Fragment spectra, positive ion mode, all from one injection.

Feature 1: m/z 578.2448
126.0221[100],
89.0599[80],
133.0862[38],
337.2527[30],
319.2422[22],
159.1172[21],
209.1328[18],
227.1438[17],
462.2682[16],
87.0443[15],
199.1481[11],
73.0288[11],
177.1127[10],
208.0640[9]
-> Ion formula probably C26H44NO9S2+. Likely class: Steroids and steroid derivatives. Elutes at 155 s.
Assigned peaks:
m/z 73.0288 C3H5O2+
m/z 87.0443 C4H7O2+
m/z 89.0599 C4H9O2+
m/z 126.0221 C2H8NO3S+
m/z 133.0862 C6H13O3+
m/z 159.1172 C12H15+
m/z 177.1127 C8H17O4+
m/z 199.1481 C15H19+
m/z 208.0640 C7H14NO4S+
m/z 209.1328 C16H17+
m/z 227.1438 C16H19O+
m/z 319.2422 C24H31+
m/z 337.2527 C24H33O+

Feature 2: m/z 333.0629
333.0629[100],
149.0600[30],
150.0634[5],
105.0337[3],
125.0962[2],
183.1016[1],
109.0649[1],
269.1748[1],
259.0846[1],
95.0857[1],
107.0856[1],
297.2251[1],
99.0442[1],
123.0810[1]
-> Tentatively Sulfadimethoxine, COc1cc(NS(=O)(=O)c2ccc(N)cc2)nc(OC)n1 (C12H14N4O4S, [M+Na]+). Likely class: Benzene and substituted derivatives. Another ion of the same compound would help confirm this. Elutes at 155 s.
Assigned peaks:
m/z 105.0337 C7H5O+
m/z 109.0649 C7H9O+
m/z 125.0962 C8H13O+
m/z 149.0600 C9H9O2+
m/z 333.0629 C12H14N4NaO4S+ precursor

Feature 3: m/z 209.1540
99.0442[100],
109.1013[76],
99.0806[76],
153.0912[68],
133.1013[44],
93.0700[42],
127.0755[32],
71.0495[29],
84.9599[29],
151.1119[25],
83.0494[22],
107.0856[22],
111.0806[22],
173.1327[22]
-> Likely formula C13H20O2 ([M+H]+, ion C13H21O2+). Elutes at 155 s.
Assigned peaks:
m/z 71.0495 C4H7O+
m/z 83.0494 C5H7O+
m/z 93.0700 C7H9+
m/z 99.0442 C5H7O2+
m/z 99.0806 C6H11O+
m/z 107.0856 C8H11+
m/z 109.1013 C8H13+
m/z 111.0806 C7H11O+ loss of C6H10O
m/z 127.0755 C7H11O2+ loss of C6H10
m/z 133.1013 C10H13+ loss of C3H8O2
m/z 151.1119 C10H15O+ loss of C3H6O
m/z 153.0912 C9H13O2+ loss of C4H8
m/z 173.1327 C13H17+ loss of 2 H2O

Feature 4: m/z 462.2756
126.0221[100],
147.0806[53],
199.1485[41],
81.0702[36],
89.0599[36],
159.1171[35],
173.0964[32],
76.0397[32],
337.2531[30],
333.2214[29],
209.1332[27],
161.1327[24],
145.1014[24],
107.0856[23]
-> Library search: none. Formula: undetermined. Fragments with one fitting formula: 161.1327 C12H17+, 159.1171 C12H15+, 145.1014 C11H13+, 107.0856 C8H11+, 89.0599 C4H9O2+, 81.0702 C6H9+, 76.0397 C2H6NO2+. Often a marker: 89.0599 (polyethylene glycol unit); isomers are possible. Elutes at 156 s.

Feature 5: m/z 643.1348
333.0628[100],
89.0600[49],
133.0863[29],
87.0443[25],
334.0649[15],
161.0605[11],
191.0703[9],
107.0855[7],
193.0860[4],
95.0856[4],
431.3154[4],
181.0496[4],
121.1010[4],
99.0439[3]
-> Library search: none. Tentative formulas, best first: C23H31O21+ 0.25. Fragments with one fitting formula: 107.0855 C8H11+, 89.0600 C4H9O2+, 87.0443 C4H7O2+. Often a marker: 89.0600 (polyethylene glycol unit); isomers are possible. Elutes at 156 s.

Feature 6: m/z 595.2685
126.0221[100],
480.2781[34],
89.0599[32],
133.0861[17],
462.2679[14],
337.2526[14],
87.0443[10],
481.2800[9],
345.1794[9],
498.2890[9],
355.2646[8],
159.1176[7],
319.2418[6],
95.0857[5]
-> Ion formula probably C26H47N2O9S2+. Another ion of the same compound would help confirm this. Elutes at 156 s.
Assigned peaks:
m/z 87.0443 C4H7O2+
m/z 89.0599 C4H9O2+
m/z 95.0857 C7H11+
m/z 126.0221 C2H8NO3S+
m/z 133.0861 C6H13O3+
m/z 159.1176 C12H15+
m/z 462.2679 C22H40NO9+
m/z 498.2890 C26H44NO6S+ loss of H3NO3S

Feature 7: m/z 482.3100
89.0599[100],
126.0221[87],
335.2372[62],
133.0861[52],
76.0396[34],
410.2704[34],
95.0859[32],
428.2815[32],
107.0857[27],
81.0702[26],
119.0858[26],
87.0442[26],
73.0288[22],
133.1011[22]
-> Likely formula C26H43NO7 ([M+H]+, ion C26H44NO7+). Likely class: Steroids and steroid derivatives. Elutes at 157 s.
Assigned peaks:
m/z 73.0288 C3H5O2+
m/z 76.0396 C2H6NO2+
m/z 81.0702 C6H9+
m/z 87.0442 C4H7O2+
m/z 95.0859 C7H11+
m/z 107.0857 C8H11+
m/z 119.0858 C9H11+
m/z 133.1011 C10H13+
m/z 335.2372 C24H31O+
m/z 410.2704 C26H36NO3+ loss of H8O4
m/z 428.2815 C26H38NO4+ loss of 3 H2O

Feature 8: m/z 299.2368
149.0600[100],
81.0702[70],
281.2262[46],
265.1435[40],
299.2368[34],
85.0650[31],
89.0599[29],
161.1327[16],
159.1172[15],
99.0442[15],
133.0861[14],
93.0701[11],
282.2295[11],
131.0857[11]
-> Composition C21H31O+; not identified further. Elutes at 157 s.

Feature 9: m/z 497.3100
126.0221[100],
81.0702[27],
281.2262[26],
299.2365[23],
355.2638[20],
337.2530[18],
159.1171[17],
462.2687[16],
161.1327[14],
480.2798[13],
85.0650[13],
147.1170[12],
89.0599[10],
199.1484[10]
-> Likely formula C27H44O8 ([M+H]+, ion C27H45O8+). Likely class: Steroids and steroid derivatives. Elutes at 158 s.
Assigned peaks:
m/z 81.0702 C6H9+
m/z 85.0650 C5H9O+
m/z 147.1170 C11H15+
m/z 159.1171 C12H15+
m/z 161.1327 C12H17+
m/z 199.1484 C15H19+
m/z 299.2365 C21H31O+
m/z 337.2530 C24H33O+
m/z 355.2638 C24H35O2+

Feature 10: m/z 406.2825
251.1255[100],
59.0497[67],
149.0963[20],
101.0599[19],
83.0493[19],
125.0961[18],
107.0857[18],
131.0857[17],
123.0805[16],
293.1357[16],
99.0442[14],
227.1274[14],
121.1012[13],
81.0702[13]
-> Ion formula probably C20H40NO7+. A better scan would help confirm this. Elutes at 159 s.
Assigned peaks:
m/z 59.0497 C3H7O+
m/z 81.0702 C6H9+
m/z 83.0493 C5H7O+
m/z 99.0442 C5H7O2+
m/z 101.0599 C5H9O2+
m/z 107.0857 C8H11+
m/z 121.1012 C9H13+
m/z 123.0805 C8H11O+
m/z 125.0961 C8H13O+
m/z 131.0857 C10H11+
m/z 149.0963 C10H13O+

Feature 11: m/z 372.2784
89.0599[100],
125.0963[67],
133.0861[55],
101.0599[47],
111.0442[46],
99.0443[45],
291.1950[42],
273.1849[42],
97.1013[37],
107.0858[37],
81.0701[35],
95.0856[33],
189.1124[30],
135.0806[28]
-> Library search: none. Formula: undetermined. Fragments with one fitting formula: 107.0858 C8H11+, 97.1013 C7H13+, 95.0856 C7H11+, 89.0599 C4H9O2+, 81.0701 C6H9+. Often a marker: 89.0599 (polyethylene glycol unit); isomers are possible. Elutes at 160 s.

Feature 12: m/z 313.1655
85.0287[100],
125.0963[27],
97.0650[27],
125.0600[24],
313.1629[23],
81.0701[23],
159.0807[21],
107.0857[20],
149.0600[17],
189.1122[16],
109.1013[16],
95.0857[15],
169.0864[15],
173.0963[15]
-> Likely formula C16H24O6 ([M+H]+, ion C16H25O6+). Elutes at 160 s.
Assigned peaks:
m/z 81.0701 C6H9+
m/z 85.0287 C4H5O2+
m/z 95.0857 C7H11+
m/z 97.0650 C6H9O+
m/z 107.0857 C8H11+
m/z 109.1013 C8H13+
m/z 125.0600 C7H9O2+
m/z 125.0963 C8H13O+
m/z 149.0600 C9H9O2+
m/z 159.0807 C11H11O+
m/z 169.0864 C9H13O3+
m/z 189.1122 C9H17O4+
m/z 313.1629 C16H25O6+ precursor

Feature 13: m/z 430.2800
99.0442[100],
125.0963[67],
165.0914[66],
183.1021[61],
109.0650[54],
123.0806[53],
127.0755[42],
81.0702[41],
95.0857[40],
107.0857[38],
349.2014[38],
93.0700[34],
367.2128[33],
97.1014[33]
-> Likely formula C22H36O7 ([M+NH4]+, ion C22H40NO7+). Elutes at 160 s.
Assigned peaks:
m/z 81.0702 C6H9+
m/z 93.0700 C7H9+
m/z 95.0857 C7H11+
m/z 97.1014 C7H13+
m/z 99.0442 C5H7O2+
m/z 107.0857 C8H11+
m/z 109.0650 C7H9O+
m/z 123.0806 C8H11O+
m/z 125.0963 C8H13O+
m/z 127.0755 C7H11O2+
m/z 165.0914 C10H13O2+
m/z 183.1021 C10H15O3+
m/z 349.2014 C20H29O5+ loss of C2H11NO2
m/z 367.2128 C20H31O6+ loss of C2H9NO

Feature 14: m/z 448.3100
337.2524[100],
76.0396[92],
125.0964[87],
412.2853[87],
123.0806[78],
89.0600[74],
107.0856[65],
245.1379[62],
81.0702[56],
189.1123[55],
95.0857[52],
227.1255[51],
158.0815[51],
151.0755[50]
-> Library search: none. Formula: undetermined. Fragments with one fitting formula: 107.0856 C8H11+, 95.0857 C7H11+, 89.0600 C4H9O2+, 81.0702 C6H9+, 76.0396 C2H6NO2+. Often a marker: 89.0600 (polyethylene glycol unit); isomers are possible. Elutes at 161 s.

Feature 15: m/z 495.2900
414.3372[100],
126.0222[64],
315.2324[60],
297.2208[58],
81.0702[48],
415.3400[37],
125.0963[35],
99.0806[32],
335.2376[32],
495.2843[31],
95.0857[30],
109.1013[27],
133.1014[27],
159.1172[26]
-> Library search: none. Formula: undetermined. Fragments with one fitting formula: 159.1172 C12H15+, 133.1014 C10H13+, 109.1013 C8H13+, 95.0857 C7H11+, 81.0702 C6H9+. Elutes at 161 s.

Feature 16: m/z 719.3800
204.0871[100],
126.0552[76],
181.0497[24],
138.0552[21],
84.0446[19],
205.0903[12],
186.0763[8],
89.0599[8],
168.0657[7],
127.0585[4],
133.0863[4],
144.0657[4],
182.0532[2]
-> Ion formula probably C34H59N2O12S+. Elutes at 161 s.
Assigned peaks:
m/z 84.0446 C4H6NO+
m/z 89.0599 C4H9O2+
m/z 126.0552 C6H8NO2+
m/z 138.0552 C7H8NO2+
m/z 168.0657 C8H10NO3+
m/z 181.0497 C9H9O4+
m/z 186.0763 C8H12NO4+
m/z 204.0871 C8H14NO5+

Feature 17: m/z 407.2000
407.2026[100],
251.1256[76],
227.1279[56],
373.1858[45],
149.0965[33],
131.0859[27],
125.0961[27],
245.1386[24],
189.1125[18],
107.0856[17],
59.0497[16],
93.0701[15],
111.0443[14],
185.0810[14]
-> Ion formula probably C16H28N6NaO5+. This spectrum alone may not be enough to confirm it. Elutes at 161 s.
Assigned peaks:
m/z 59.0497 C3H7O+
m/z 93.0701 C7H9+
m/z 107.0856 C8H11+
m/z 111.0443 C6H7O2+
m/z 125.0961 C8H13O+
m/z 131.0859 C10H11+
m/z 149.0965 C10H13O+
m/z 407.2026 C16H28N6NaO5+ precursor

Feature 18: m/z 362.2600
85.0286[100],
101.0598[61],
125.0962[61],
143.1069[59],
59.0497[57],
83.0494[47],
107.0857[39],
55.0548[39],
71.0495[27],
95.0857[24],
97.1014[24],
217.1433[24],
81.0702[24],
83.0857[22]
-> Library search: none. Formula: undetermined. Fragments with one fitting formula: 107.0857 C8H11+, 97.1014 C7H13+, 95.0857 C7H11+, 85.0286 C4H5O2+, 83.0857 C6H11+, 81.0702 C6H9+, 59.0497 C3H7O+, 55.0548 C4H7+. Elutes at 162 s.

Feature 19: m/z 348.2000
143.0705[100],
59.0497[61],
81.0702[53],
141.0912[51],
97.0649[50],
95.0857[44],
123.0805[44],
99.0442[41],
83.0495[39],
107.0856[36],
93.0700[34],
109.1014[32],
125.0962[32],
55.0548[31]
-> Ion formula probably C16H30NO7+. Elutes at 162 s.
Assigned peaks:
m/z 55.0548 C4H7+
m/z 59.0497 C3H7O+
m/z 81.0702 C6H9+
m/z 83.0495 C5H7O+
m/z 93.0700 C7H9+
m/z 95.0857 C7H11+
m/z 97.0649 C6H9O+
m/z 99.0442 C5H7O2+
m/z 107.0856 C8H11+
m/z 109.1014 C8H13+
m/z 123.0805 C8H11O+
m/z 125.0962 C8H13O+
m/z 141.0912 C8H13O2+
m/z 143.0705 C7H11O3+

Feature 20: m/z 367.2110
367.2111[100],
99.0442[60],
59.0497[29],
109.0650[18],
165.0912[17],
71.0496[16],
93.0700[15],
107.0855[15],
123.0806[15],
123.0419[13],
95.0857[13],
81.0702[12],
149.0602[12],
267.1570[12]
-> Likely formula C20H30O6 ([M+H]+, ion C20H31O6+). A better scan would help confirm this. Elutes at 163 s.
Assigned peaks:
m/z 59.0497 C3H7O+
m/z 71.0496 C4H7O+
m/z 81.0702 C6H9+
m/z 93.0700 C7H9+
m/z 95.0857 C7H11+
m/z 99.0442 C5H7O2+
m/z 107.0855 C8H11+
m/z 109.0650 C7H9O+
m/z 123.0806 C8H11O+
m/z 149.0602 C9H9O2+
m/z 165.0912 C10H13O2+
m/z 367.2111 C20H31O6+ precursor

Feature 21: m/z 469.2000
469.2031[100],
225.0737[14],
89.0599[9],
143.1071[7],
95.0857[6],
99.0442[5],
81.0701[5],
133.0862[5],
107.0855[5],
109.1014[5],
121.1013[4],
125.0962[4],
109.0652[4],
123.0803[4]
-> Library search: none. Tentative formulas, best first: C22H33N2O7S+ 0.10. Fragments with one fitting formula: 121.1013 C9H13+, 109.1014 C8H13+, 107.0855 C8H11+, 95.0857 C7H11+, 89.0599 C4H9O2+, 81.0701 C6H9+. Often a marker: 89.0599 (polyethylene glycol unit); isomers are possible. Elutes at 164 s.

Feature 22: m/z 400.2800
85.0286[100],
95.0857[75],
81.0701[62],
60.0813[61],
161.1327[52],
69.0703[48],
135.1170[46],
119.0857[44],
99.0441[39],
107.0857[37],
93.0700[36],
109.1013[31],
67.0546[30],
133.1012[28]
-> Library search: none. Tentative formulas, best first: C20H38N3O5+ 0.21. Fragments with one fitting formula: 161.1327 C12H17+, 135.1170 C10H15+, 133.1012 C10H13+, 119.0857 C9H11+, 109.1013 C8H13+, 107.0857 C8H11+, 95.0857 C7H11+, 93.0700 C7H9+, 85.0286 C4H5O2+, 81.0701 C6H9+, 69.0703 C5H9+, 67.0546 C5H7+, 60.0813 C3H10N+. Often a marker: 85.0286 (the acylcarnitine marker); isomers are possible. Elutes at 164 s.

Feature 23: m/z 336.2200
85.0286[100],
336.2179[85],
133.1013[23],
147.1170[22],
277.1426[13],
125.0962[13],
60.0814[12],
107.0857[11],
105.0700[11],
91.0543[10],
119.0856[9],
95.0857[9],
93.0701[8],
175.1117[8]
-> Likely formula C19H29NO4 ([M+H]+, ion C19H30NO4+). Elutes at 164 s.
Assigned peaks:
m/z 60.0814 C3H10N+
m/z 85.0286 C4H5O2+
m/z 91.0543 C7H7+
m/z 93.0701 C7H9+
m/z 95.0857 C7H11+
m/z 105.0700 C8H9+
m/z 107.0857 C8H11+
m/z 119.0856 C9H11+
m/z 125.0962 C8H13O+
m/z 133.1013 C10H13+
m/z 147.1170 C11H15+
m/z 175.1117 C12H15O+
m/z 277.1426 C16H21O4+ loss of C3H9N
m/z 336.2179 C19H30NO4+ precursor

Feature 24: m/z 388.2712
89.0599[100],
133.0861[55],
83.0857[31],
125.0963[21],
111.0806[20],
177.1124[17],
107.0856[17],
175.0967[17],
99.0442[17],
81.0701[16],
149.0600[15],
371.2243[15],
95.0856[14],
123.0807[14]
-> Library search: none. Tentative formulas, best first: C20H38NO6+ 0.39. Fragments with one fitting formula: 107.0856 C8H11+, 95.0856 C7H11+, 89.0599 C4H9O2+, 83.0857 C6H11+, 81.0701 C6H9+. Often a marker: 89.0599 (polyethylene glycol unit); isomers are possible. Elutes at 164 s.

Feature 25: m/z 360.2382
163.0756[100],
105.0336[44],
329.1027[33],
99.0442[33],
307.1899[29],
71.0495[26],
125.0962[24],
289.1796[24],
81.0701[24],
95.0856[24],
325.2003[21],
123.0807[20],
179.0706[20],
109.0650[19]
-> Ion formula probably C18H34NO6+. Elutes at 164 s.
Assigned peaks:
m/z 71.0495 C4H7O+
m/z 81.0701 C6H9+
m/z 95.0856 C7H11+
m/z 99.0442 C5H7O2+
m/z 105.0336 C7H5O+
m/z 109.0650 C7H9O+
m/z 123.0807 C8H11O+
m/z 125.0962 C8H13O+
m/z 163.0756 C10H11O2+
m/z 179.0706 C10H11O3+
m/z 289.1796 C18H25O3+ loss of H9NO3
m/z 307.1899 C18H27O4+ loss of 2 H2O + NH3
m/z 325.2003 C18H29O5+ loss of H2O + NH3

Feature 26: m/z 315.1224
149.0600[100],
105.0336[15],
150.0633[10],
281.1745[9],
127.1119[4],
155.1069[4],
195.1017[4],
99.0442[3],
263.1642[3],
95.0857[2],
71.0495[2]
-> Likely Diethylene glycol dibenzoate, O=C(OCCOCCOC(=O)c1ccccc1)c1ccccc1 (C18H18O5, [M+H]+). Elutes at 165 s.
Ranked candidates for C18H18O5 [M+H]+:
Diethylene glycol dibenzoate, O=C(OCCOCCOC(=O)c1ccccc1)c1ccccc1, p=81%
none of these, p=19%
Assigned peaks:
m/z 105.0336 C7H5O+ benzoyl
m/z 149.0600 C9H9O2+ (piece *CCOC(=O)c1ccccc1)

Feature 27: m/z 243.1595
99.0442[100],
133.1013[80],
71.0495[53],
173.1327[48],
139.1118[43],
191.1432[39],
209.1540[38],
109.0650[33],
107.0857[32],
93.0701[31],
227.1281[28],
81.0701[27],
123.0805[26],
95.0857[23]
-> Likely formula C13H22O4 ([M+H]+, ion C13H23O4+). Elutes at 165 s.
Assigned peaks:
m/z 71.0495 C4H7O+
m/z 81.0701 C6H9+
m/z 93.0701 C7H9+
m/z 95.0857 C7H11+
m/z 99.0442 C5H7O2+
m/z 107.0857 C8H11+
m/z 109.0650 C7H9O+
m/z 123.0805 C8H11O+
m/z 133.1013 C10H13+
m/z 139.1118 C9H15O+
m/z 227.1281 C12H19O4+ loss of CH4

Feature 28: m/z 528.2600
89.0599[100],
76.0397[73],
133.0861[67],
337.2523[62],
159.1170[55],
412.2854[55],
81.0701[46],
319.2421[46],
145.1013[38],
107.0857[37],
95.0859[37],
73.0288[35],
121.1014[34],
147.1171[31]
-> Ion formula probably C26H42NO8S+. Another ion of the same compound would help confirm this. Elutes at 165 s.
Assigned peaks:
m/z 73.0288 C3H5O2+
m/z 76.0397 C2H6NO2+
m/z 81.0701 C6H9+
m/z 89.0599 C4H9O2+
m/z 95.0859 C7H11+
m/z 107.0857 C8H11+
m/z 121.1014 C9H13+
m/z 133.0861 C6H13O3+
m/z 145.1013 C11H13+
m/z 147.1171 C11H15+
m/z 159.1170 C12H15+
m/z 319.2421 C24H31+
m/z 337.2523 C24H33O+
m/z 412.2854 C23H40O6+•

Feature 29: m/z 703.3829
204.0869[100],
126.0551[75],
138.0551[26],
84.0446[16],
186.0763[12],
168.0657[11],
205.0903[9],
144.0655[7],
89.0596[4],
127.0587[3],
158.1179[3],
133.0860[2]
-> [M+H]+ of C34H58N2O11S; a weak lead is CC(=O)NC1C(OC2CCC3(C)C(C2)CC(O)C2C3CCC3(C)C(C(C)CCC(=O)NCCS(=O)(=O)O)CCC23)OC(CO)C(O)C1O or something close to it. Likely class: Steroids and steroid derivatives. Elutes at 166 s.
Ranked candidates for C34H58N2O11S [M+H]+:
CC(=O)NC1C(OC2CCC3(C)C(C2)CC(O)C2C3CCC3(C)C(C(C)CCC(=O)NCCS(=O)(=O)O)CCC23)OC(CO)C(O)C1O, p=36%
CC(=O)NC1C(OC2CCC3(C)C(CCC4C3CC(O)C3(C)C(C(C)CCC(=O)NCCS(=O)(=O)O)CCC43)C2)OC(CO)C(O)C1O, p=10%
CC(=O)NC1C(OC2CC3CC(O)CCC3(C)C3CCC4(C)C(C(C)CCC(=O)NCCS(=O)(=O)O)CCC4C23)OC(CO)C(O)C1O (in silico), p=5%
none of these, p=49%
Assigned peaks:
m/z 84.0446 C4H6NO+
m/z 126.0551 C6H8NO2+
m/z 138.0551 C7H8NO2+
m/z 144.0655 C6H10NO3+
m/z 168.0657 C8H10NO3+
m/z 186.0763 C8H12NO4+
m/z 204.0869 C8H14NO5+

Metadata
Organism: Homo sapiens
Mass spectrometer: Q Exactive
Time: day 6
Material: feces
Extract: ethanol-water (9:1)
Method: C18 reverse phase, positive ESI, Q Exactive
